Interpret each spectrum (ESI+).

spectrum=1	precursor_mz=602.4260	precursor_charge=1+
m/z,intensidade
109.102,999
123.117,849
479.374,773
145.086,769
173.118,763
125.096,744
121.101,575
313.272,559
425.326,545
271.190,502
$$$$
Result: Low-mass fragments fit 145.086 C7H13O3+, 125.096 C8H13O+, 123.117 C9H15+, 109.102 C8H13+. It comes off at 7.2 min.

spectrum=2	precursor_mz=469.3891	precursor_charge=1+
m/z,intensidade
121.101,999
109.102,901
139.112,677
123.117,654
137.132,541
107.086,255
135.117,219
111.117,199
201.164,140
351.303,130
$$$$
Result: Low-mass fragments fit 139.112 C9H15O+, 137.132 C10H17+, 135.117 C10H15+, 123.117 C9H15+, 109.102 C8H13+, 107.086 C8H11+. It comes off at 7.3 min.

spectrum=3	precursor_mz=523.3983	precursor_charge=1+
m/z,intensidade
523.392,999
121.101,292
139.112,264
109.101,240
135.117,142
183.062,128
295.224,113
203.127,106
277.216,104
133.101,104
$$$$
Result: Low-mass fragments fit 139.112 C9H15O+, 135.117 C10H15+, 133.101 C10H13+, 109.101 C8H13+. It comes off at 7.3 min.

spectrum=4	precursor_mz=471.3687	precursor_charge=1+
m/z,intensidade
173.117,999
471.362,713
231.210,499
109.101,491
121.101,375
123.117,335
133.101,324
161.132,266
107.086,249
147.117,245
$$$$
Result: Low-mass fragments fit 173.117 C9H17O3+, 161.132 C12H17+, 147.117 C11H15+, 133.101 C10H13+, 123.117 C9H15+, 109.101 C8H13+, 107.086 C8H11+. It comes off at 7.2 min.

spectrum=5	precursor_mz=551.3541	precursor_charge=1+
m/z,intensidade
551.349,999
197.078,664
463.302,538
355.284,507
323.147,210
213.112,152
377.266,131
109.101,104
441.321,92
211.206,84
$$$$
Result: Low-mass fragments fit 109.101 C8H13+. It comes off at 7.4 min.

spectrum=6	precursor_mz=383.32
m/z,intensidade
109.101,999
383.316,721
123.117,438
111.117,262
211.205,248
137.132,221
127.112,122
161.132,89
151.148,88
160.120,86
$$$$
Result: Low-mass fragments fit 161.132 C12H17+, 151.148 C11H19+, 137.132 C10H17+, 127.112 C8H15O+, 123.117 C9H15+, 111.117 C8H15+, 109.101 C8H13+. It comes off at 7.4 min.

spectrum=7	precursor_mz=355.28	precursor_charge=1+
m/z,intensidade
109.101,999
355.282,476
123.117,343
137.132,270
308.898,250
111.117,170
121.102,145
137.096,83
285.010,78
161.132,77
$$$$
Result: Low-mass fragments fit 137.132 C10H17+, 137.096 C9H13O+, 123.117 C9H15+, 111.117 C8H15+, 109.101 C8H13+. It comes off at 7.4 min.

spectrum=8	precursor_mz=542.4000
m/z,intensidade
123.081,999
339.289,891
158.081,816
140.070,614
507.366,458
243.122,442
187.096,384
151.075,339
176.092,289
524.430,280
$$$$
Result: Low-mass fragments fit 158.081 C7H12NO3+, 140.070 C7H10NO2+, 123.081 C8H11O+. It comes off at 7.2 min.

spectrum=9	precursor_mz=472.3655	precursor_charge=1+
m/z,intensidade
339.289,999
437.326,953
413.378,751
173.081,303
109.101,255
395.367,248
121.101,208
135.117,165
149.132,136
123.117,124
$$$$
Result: Low-mass fragments fit 173.081 C8H13O4+, 149.132 C11H17+, 135.117 C10H15+, 123.117 C9H15+, 109.101 C8H13+. It comes off at 7.1 min.

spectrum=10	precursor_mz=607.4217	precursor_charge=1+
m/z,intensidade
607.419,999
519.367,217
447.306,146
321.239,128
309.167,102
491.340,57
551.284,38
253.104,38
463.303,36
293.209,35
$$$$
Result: Not annotated. It comes off at 7.3 min.

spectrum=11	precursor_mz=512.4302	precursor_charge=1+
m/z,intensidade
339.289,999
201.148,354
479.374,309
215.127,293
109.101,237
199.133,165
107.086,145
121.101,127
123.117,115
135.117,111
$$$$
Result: Low-mass fragments fit 135.117 C10H15+, 123.117 C9H15+, 109.101 C8H13+, 107.086 C8H11+. It comes off at 7.3 min.

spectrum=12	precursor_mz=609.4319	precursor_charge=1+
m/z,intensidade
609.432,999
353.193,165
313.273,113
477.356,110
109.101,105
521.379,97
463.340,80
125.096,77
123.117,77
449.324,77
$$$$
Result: Ion formula probably C31H63NO8P+. What was isolated is the M+1 isotope of that ion. It comes off at 7.4 min.

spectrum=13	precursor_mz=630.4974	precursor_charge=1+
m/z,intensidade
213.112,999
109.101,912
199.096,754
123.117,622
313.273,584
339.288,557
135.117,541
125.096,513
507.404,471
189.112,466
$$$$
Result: Low-mass fragments fit 135.117 C10H15+, 125.096 C8H13O+, 123.117 C9H15+, 109.101 C8H13+. It comes off at 7.4 min.

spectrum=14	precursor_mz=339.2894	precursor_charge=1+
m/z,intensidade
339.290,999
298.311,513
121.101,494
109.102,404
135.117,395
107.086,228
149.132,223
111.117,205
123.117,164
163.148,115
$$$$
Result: Low-mass fragments fit 163.148 C12H19+, 149.132 C11H17+, 135.117 C10H15+, 123.117 C9H15+, 111.117 C8H15+, 109.102 C8H13+, 107.086 C8H11+. It comes off at 7.2 min.

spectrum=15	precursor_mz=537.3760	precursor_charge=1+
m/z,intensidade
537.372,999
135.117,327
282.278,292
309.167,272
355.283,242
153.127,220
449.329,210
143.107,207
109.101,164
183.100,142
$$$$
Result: Low-mass fragments fit 153.127 C10H17O+, 143.107 C8H15O2+, 135.117 C10H15+, 109.101 C8H13+. It comes off at 7.5 min.

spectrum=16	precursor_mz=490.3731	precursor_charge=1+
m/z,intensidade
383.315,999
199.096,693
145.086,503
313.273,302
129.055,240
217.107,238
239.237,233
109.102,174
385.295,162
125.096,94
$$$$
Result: Low-mass fragments fit 145.086 C7H13O3+, 129.055 C6H9O3+, 125.096 C8H13O+, 109.102 C8H13+. It comes off at 7.5 min.

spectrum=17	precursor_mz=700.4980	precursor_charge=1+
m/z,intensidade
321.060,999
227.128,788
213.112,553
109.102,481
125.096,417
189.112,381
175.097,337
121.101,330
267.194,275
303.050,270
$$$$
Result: Low-mass fragments fit 125.096 C8H13O+, 109.102 C8H13+. It comes off at 7.5 min.

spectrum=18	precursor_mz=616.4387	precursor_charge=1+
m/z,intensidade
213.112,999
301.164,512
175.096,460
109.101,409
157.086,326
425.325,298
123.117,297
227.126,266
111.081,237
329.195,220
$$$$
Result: Low-mass fragments fit 157.086 C8H13O3+, 123.117 C9H15+, 111.081 C7H11O+, 109.101 C8H13+. It comes off at 7.1 min.

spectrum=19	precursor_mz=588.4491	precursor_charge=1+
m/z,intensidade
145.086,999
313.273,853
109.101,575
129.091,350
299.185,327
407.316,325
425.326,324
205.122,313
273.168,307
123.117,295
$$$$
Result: Low-mass fragments fit 145.086 C7H13O3+, 129.091 C7H13O2+, 123.117 C9H15+, 109.101 C8H13+. It comes off at 7.1 min.

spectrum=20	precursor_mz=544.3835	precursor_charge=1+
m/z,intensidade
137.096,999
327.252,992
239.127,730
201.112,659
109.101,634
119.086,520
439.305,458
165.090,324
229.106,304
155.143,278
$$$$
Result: Low-mass fragments fit 155.143 C10H19O+, 137.096 C9H13O+, 119.086 C9H11+, 109.101 C8H13+. It comes off at 7.1 min.

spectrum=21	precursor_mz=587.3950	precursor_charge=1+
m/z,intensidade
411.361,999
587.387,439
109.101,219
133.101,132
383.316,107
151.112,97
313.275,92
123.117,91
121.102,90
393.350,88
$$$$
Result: Low-mass fragments fit 151.112 C10H15O+, 133.101 C10H13+, 123.117 C9H15+, 109.101 C8H13+. It comes off at 7.5 min.

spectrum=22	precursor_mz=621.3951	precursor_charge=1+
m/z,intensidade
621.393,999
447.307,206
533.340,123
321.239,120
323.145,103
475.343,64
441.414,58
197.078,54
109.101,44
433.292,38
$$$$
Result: Low-mass fragments fit 109.101 C8H13+. It comes off at 7.1 min.

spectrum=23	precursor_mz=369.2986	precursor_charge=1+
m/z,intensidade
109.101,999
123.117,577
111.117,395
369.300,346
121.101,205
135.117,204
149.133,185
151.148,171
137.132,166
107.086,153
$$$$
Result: Low-mass fragments fit 151.148 C11H19+, 149.133 C11H17+, 137.132 C10H17+, 135.117 C10H15+, 123.117 C9H15+, 111.117 C8H15+, 109.101 C8H13+, 107.086 C8H11+. It comes off at 7.2 min.

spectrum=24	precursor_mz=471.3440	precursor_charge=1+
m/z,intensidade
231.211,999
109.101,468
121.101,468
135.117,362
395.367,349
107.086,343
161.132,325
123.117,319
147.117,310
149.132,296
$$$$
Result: Low-mass fragments fit 161.132 C12H17+, 149.132 C11H17+, 147.117 C11H15+, 135.117 C10H15+, 123.117 C9H15+, 109.101 C8H13+, 107.086 C8H11+. It comes off at 7.2 min.

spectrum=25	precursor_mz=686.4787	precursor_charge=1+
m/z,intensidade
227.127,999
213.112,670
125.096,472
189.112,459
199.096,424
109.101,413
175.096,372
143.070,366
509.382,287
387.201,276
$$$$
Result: Low-mass fragments fit 143.070 C7H11O3+, 125.096 C8H13O+, 109.101 C8H13+. It comes off at 7.4 min.

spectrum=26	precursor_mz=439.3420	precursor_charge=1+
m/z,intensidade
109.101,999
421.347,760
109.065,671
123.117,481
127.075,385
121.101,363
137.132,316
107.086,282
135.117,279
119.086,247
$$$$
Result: Low-mass fragments fit 137.132 C10H17+, 135.117 C10H15+, 127.075 C7H11O2+, 123.117 C9H15+, 119.086 C9H11+, 109.101 C8H13+, 109.065 C7H9O+, 107.086 C8H11+. It comes off at 7.2 min.

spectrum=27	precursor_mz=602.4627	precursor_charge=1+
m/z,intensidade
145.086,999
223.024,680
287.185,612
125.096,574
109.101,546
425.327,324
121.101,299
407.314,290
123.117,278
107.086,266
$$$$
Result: Low-mass fragments fit 145.086 C7H13O3+, 125.096 C8H13O+, 123.117 C9H15+, 109.101 C8H13+, 107.086 C8H11+. It comes off at 7.3 min.

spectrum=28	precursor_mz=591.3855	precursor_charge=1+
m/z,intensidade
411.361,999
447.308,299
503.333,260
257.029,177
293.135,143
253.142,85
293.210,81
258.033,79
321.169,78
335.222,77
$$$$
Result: No annotation. It comes off at 7.3 min.

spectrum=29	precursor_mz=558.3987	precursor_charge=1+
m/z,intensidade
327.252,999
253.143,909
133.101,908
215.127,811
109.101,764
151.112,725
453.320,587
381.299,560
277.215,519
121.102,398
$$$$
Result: Low-mass fragments fit 151.112 C10H15O+, 133.101 C10H13+, 109.101 C8H13+. It comes off at 7.3 min.

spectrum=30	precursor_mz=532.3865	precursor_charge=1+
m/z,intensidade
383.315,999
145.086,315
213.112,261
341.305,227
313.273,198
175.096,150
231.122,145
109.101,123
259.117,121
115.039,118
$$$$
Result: Low-mass fragments fit 145.086 C7H13O3+, 115.039 C5H7O3+, 109.101 C8H13+. It comes off at 7.4 min.

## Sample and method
Organisms in the study include: Homo sapiens, Felis catus
Instrument: qExactive
Study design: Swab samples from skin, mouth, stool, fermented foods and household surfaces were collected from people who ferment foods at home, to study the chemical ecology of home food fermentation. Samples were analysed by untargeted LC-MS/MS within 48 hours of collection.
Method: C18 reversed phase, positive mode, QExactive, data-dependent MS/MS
Extract: 70% methanol swab extract
Project: Fermentation Festival Samples GNPS
